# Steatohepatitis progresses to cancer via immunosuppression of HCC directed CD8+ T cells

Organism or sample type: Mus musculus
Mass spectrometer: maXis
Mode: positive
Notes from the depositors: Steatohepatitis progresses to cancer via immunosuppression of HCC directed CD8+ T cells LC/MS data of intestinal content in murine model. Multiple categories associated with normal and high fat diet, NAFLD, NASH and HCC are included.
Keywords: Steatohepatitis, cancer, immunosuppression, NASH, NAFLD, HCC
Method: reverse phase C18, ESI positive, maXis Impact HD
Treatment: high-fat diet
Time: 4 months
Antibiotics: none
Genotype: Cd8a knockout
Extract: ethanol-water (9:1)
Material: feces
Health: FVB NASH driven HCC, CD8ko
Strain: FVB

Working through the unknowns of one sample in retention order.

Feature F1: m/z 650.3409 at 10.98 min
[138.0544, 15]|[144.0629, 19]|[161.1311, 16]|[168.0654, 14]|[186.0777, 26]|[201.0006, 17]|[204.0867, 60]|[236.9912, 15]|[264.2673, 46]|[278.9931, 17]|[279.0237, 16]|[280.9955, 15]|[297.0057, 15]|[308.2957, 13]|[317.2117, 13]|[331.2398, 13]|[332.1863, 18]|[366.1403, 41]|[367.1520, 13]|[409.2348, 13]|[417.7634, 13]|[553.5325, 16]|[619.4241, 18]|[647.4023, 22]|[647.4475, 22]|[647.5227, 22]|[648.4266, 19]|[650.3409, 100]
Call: By mass alone: 168.0654 C8H10NO3+.

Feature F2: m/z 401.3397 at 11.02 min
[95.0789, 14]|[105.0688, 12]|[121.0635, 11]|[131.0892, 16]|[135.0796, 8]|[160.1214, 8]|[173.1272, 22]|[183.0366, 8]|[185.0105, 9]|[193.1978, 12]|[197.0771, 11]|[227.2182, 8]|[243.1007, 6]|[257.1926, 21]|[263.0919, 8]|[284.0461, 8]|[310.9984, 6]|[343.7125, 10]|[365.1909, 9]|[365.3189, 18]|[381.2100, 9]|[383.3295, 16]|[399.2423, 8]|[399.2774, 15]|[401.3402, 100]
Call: Tentative composition C27H45O2+. A better scan would help confirm this.

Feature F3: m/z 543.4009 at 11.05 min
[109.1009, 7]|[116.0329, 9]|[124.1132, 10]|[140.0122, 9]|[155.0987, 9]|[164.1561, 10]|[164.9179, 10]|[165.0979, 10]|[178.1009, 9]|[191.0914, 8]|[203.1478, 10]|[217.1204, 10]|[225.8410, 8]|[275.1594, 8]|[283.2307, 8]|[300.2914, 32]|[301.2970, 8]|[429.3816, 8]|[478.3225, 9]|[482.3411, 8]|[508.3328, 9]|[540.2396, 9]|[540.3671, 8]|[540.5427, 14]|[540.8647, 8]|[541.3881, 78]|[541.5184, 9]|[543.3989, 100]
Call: By mass alone: 109.1009 C8H13+.

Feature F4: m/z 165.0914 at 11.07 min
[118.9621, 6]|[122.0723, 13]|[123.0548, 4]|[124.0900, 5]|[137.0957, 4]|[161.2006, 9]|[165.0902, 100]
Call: Ion formula C10H13O2+; adduct and structure open. A better scan would help confirm this.

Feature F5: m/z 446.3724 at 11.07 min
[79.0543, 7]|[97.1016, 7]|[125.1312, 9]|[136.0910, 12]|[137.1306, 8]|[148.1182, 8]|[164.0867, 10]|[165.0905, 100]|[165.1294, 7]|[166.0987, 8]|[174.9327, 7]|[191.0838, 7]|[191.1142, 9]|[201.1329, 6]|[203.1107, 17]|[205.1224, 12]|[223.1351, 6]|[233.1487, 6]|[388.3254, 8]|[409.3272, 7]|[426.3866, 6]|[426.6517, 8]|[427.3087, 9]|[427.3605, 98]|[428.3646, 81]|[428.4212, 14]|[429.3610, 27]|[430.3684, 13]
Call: By mass alone: 97.1016 C7H13+, 79.0543 C6H7+.

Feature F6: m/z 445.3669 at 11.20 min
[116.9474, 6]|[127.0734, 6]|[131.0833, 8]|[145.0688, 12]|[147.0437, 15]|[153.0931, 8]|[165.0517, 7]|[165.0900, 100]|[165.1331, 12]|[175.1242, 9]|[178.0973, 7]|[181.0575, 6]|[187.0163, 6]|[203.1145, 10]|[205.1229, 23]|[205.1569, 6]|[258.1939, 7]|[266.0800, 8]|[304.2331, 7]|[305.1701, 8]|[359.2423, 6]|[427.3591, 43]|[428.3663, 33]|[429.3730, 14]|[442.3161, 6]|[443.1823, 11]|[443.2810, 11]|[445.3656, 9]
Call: C29H49O3+; most likely C29H48O3 as [M+H]+. No structure assigned. Likely class: Prenol lipids. (p = 0.80).
Fragment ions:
  147.0437: C9H7O2+
  165.0900: C10H13O2+
  205.1229: C13H17O2+
  428.3663: C29H48O2+•
  445.3656: C29H49O3+ (precursor)

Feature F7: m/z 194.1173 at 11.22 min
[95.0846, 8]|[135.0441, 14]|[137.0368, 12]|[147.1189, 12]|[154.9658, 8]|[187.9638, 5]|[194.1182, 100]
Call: Ion formula C11H16NO2+; adduct and structure open.

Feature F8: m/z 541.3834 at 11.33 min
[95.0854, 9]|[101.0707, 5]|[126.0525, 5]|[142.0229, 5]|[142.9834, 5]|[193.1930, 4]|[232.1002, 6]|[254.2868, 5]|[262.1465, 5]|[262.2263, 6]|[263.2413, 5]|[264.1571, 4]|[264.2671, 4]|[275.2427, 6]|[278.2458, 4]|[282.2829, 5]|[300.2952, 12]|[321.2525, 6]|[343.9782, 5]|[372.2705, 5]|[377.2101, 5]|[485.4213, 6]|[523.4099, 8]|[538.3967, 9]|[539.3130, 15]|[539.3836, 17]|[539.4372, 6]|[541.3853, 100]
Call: Tentative composition C32H54NaO5+. Another ion of the same compound would help confirm this.

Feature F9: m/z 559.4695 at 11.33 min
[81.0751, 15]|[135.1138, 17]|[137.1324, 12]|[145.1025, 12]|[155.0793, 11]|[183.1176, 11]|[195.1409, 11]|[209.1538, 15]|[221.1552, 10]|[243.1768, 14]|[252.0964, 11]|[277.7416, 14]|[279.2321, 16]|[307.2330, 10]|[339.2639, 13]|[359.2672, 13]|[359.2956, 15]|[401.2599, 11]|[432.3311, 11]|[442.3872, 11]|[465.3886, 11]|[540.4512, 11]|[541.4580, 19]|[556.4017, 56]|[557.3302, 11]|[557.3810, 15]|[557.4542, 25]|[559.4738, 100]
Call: Tentative composition C36H63O4+. A better scan would help confirm this.

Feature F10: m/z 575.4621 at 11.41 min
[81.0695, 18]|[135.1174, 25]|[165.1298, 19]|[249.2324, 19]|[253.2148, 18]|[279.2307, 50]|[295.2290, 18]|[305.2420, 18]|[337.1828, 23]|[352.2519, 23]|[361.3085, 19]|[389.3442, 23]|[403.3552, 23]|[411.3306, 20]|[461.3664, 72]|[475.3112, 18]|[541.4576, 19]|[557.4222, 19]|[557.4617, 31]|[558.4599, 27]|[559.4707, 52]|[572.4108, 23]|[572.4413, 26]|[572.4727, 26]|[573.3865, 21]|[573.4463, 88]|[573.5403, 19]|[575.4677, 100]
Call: By mass alone: 135.1174 C10H15+, 81.0695 C6H9+.

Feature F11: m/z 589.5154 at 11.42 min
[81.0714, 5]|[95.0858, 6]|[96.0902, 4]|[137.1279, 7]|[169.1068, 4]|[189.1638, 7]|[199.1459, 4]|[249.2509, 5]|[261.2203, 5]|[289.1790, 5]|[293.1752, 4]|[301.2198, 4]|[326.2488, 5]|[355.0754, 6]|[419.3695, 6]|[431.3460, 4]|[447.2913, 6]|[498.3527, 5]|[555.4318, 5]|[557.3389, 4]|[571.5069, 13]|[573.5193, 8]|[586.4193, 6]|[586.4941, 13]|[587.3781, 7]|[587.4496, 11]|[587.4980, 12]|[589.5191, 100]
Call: Tentative composition C38H69O4+. A better scan would help confirm this.

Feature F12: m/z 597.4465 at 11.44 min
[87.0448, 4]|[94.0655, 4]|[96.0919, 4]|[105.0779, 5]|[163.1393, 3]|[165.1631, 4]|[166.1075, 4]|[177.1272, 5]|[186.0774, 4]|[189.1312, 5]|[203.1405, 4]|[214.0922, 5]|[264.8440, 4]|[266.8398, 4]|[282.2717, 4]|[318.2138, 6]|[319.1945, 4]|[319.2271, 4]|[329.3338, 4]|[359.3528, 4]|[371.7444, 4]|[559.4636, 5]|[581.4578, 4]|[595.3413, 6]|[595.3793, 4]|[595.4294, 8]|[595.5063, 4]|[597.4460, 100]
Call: Tentative composition C36H62NaO5+. Another ion of the same compound would help confirm this.

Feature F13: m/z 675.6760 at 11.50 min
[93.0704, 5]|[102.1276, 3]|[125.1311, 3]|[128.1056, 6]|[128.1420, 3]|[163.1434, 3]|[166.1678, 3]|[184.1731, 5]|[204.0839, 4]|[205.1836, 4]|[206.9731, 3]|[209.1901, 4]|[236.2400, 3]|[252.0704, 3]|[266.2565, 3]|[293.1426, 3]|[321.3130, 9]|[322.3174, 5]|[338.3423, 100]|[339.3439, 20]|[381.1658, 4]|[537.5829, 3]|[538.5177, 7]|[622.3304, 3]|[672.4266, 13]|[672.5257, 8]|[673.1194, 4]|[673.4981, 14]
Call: Tentative composition C44H87N2O2+. (p = 0.68).
Fragment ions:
  93.0704: C7H9+
  338.3423: C22H44NO+

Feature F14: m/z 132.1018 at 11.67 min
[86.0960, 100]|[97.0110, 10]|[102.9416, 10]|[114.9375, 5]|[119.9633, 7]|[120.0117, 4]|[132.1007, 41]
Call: [M+H]+ of C6H13NO2; a weak lead is Leucine, CC(C)CC(N)C(=O)O or something close to it. (p = 0.52).
Candidates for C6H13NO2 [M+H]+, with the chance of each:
  Leucine, CC(C)CC(N)C(=O)O: 52%
  not listed: 48%
Fragment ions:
  86.0960: C5H12N+ (loss of CH2O2)
  132.1007: C6H14NO2+ (precursor)

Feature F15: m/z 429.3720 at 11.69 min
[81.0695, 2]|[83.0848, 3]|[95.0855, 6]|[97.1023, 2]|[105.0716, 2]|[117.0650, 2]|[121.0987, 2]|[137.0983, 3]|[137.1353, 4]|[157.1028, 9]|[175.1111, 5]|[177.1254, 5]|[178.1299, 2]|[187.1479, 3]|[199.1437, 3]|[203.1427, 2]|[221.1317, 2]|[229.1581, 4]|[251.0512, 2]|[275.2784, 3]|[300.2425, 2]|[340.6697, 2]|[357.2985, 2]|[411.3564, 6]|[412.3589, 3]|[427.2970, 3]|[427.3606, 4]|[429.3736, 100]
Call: Tentative composition C29H49O2+.

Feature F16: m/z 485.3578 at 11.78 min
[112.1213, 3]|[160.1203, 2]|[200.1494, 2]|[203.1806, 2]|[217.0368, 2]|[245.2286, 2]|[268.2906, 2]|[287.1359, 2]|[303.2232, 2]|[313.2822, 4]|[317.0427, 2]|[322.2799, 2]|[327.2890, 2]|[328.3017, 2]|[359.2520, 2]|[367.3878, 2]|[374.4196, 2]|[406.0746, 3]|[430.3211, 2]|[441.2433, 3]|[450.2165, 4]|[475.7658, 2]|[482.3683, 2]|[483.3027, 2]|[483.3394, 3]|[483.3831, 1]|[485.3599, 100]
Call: Tentative composition C29H50NaO4+. Another ion of the same compound would help confirm this.

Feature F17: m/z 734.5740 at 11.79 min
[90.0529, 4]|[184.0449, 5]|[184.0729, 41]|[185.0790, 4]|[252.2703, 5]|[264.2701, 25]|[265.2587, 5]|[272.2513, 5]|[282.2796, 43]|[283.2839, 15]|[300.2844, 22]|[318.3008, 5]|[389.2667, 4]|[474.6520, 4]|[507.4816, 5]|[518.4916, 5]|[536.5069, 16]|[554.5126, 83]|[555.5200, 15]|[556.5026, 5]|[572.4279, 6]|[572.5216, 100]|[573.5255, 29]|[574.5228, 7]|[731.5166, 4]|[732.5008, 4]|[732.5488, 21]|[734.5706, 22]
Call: Mass differences fit C6H10O5 to 572.5216, C6H12O6 to 554.5126.

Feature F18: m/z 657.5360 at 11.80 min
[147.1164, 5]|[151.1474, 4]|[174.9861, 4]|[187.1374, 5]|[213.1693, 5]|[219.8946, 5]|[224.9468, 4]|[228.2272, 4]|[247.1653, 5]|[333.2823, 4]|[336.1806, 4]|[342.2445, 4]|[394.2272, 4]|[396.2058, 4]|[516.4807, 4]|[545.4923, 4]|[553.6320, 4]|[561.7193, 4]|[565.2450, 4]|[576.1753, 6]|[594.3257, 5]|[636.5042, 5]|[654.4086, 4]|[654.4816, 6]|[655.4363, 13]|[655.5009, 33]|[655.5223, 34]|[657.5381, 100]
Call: By mass alone: 147.1164 C11H15+.

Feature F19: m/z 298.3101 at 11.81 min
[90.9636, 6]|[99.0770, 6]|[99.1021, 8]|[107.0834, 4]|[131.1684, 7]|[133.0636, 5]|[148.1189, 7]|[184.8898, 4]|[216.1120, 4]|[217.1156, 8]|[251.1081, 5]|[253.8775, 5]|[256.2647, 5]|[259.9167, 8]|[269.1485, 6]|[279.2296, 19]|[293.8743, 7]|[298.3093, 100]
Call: Tentative composition C19H40NO+.
